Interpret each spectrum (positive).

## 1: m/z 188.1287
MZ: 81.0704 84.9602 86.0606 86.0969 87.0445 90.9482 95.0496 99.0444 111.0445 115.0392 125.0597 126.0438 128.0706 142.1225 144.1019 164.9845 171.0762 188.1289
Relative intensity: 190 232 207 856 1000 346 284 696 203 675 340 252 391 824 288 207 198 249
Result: Ion C9H18NO3+, likely [M+H]+ of C9H17NO3; structure open. It comes off at 0.5 min.
Assigned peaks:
81.0704: C6H9+
86.0606: C4H8NO+
86.0969: C5H12N+
87.0445: C4H7O2+
95.0496: C6H7O+ (loss of C3H11NO2)
99.0444: C5H7O2+ (loss of C4H11NO)
111.0445: C6H7O2+ (loss of C3H11NO)
115.0392: C5H7O3+ (loss of C4H11N)
125.0597: C7H9O2+ (loss of C2H9NO)
128.0706: C6H10NO2+ (loss of C3H8O)
142.1225: C8H16NO+ (loss of CH2O2)
144.1019: C7H14NO2+ (loss of C2H4O)
188.1289: C9H18NO3+ precursor

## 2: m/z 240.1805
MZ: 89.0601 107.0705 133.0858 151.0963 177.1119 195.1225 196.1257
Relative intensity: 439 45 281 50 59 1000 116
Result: Likely 3,6,9,12-Tetraoxatetradecan-1-ol, CCOCCOCCOCCOCCO (C10H22O5, [M+NH4]+). Likely class: Organooxygen compounds. It comes off at 0.5 min.
Candidates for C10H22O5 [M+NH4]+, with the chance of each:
3,6,9,12-Tetraoxatetradecan-1-ol, CCOCCOCCOCCOCCO 0.73
none of these 0.27
Assigned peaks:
89.0601: C4H9O2+
107.0705: C4H11O3+ (piece *OCCOCCO)
151.0963: C6H15O4+ (piece *OCCOCCOCCO)
177.1119: C8H17O4+ (loss of C2H9NO)
195.1225: C8H19O5+ (loss of C2H7N)

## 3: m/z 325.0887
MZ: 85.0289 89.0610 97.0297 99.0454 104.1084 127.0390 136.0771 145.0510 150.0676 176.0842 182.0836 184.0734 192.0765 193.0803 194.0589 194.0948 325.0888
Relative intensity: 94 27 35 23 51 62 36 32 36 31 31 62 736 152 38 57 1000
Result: Tentative composition C13H18NaO8+. It comes off at 0.6 min.
Assigned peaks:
85.0289: C4H5O2+
127.0390: C6H7O3+
325.0888: C13H18NaO8+ precursor

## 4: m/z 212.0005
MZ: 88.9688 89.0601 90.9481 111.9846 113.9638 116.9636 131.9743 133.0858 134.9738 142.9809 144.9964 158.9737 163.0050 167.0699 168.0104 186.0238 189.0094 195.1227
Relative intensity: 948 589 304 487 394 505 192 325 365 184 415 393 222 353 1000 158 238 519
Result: Probably not a sample metabolite as such: iron adduct ion, FeC7H10NO3+. It comes off at 0.6 min.

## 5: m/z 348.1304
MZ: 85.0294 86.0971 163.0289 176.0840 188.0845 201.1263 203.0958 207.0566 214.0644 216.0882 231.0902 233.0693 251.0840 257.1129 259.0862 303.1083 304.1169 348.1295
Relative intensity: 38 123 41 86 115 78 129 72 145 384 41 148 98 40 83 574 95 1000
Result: Likely Kinetin Riboside, OCC1OC(n2cnc3c(NCc4ccco4)ncnc32)C(O)C1O (C15H17N5O5, [M+H]+). It comes off at 0.6 min.
Candidates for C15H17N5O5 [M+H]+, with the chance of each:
Kinetin Riboside, OCC1OC(n2cnc3c(NCc4ccco4)ncnc32)C(O)C1O 0.83
none of these 0.17
Assigned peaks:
85.0294: C4H5O2+
86.0971: C5H12N+
176.0840: C11H12O2+•
201.1263: C12H15N3+•
207.0566: C13H7N2O+
216.0882: C10H10N5O+ (piece *n1cnc2c(NCc3ccco3)ncnc21)
259.0862: C15H9N5+•
303.1083: C14H15N4O4+ (loss of CH3NO)
304.1169: C14H16N4O4+•
348.1295: C15H18N5O5+ precursor

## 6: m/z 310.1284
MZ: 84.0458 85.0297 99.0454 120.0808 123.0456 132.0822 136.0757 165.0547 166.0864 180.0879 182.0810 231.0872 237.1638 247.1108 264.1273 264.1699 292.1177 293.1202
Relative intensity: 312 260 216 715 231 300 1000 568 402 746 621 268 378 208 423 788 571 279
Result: Composition C15H20NO6+; not identified further. This scan alone may not settle the call. It comes off at 0.6 min.

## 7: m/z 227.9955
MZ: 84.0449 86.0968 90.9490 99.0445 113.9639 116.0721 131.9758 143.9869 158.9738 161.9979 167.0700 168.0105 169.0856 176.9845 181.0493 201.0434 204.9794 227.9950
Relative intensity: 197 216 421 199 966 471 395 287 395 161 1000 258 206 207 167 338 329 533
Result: Reads as metal adduct ion. It comes off at 0.6 min.

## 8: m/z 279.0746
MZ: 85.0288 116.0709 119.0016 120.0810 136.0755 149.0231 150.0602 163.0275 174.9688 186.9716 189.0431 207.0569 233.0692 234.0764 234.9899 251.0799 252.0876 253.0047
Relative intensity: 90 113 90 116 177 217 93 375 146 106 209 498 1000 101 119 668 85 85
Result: Neutral losses: CO to 251.0799, CH2O2 to 233.0692. Small ions: 120.0810 C8H10N+, 116.0709 C5H10NO2+, 85.0288 C4H5O2+. It comes off at 0.6 min.

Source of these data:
Listed for the study as a whole: Homo sapiens, environmental samples
Instrument: Orbitrap (Q-Exactive)
Preparation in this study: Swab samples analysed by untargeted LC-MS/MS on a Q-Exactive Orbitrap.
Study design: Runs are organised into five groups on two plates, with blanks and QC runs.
Material: swab
MassIVE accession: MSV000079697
